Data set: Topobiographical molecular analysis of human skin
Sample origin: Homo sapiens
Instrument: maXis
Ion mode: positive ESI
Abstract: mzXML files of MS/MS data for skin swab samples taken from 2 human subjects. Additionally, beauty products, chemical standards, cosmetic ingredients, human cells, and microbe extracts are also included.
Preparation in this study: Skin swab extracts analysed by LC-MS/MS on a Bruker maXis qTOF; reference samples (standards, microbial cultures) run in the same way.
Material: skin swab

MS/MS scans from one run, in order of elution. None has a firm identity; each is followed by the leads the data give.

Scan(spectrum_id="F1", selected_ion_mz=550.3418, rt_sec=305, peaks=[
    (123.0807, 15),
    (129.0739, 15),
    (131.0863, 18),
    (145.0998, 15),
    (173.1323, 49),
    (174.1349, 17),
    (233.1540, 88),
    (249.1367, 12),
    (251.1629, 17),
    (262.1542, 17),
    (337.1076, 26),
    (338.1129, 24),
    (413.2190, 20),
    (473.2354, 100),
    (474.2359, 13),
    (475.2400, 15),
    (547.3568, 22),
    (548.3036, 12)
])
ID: Best ion formula, uncertain: C23H52NO13+. The call may need more than this one scan.

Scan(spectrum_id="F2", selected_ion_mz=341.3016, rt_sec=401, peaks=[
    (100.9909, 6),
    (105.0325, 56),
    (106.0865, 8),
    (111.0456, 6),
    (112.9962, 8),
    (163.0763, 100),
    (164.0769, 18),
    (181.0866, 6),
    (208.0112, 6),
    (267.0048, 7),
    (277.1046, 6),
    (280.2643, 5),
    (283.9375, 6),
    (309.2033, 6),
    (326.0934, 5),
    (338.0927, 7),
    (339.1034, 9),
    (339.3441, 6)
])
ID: Best ion formula, uncertain: C21H41O3+. May be an in-source fragment.

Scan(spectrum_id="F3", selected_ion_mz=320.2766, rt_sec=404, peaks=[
    (123.0109, 3),
    (135.0262, 4),
    (138.0042, 5),
    (145.0860, 100, "C7H13O3+ loss of C10H25NO"),
    (146.0894, 6),
    (151.0415, 3),
    (173.0814, 5),
    (201.1492, 37),
    (202.1509, 16),
    (207.0600, 4),
    (219.1574, 7, "C11H23O4+ loss of C6H15N"),
    (221.1712, 4, "C11H25O4+ loss of C6H13N"),
    (227.1033, 3),
    (229.1480, 8),
    (303.2180, 10),
    (304.2260, 5),
    (318.2070, 20),
    (318.7054, 18)
])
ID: Best ion formula, uncertain: C17H38NO4+. A better scan would help confirm this.

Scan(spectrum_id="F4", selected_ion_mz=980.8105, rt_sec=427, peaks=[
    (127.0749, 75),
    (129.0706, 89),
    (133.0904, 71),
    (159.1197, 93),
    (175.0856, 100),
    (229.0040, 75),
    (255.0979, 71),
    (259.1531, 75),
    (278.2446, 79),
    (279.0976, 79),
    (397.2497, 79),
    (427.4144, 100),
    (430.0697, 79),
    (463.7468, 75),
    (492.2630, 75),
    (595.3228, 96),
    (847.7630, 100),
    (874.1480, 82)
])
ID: Best ion formula, uncertain: C65H106NO5+.
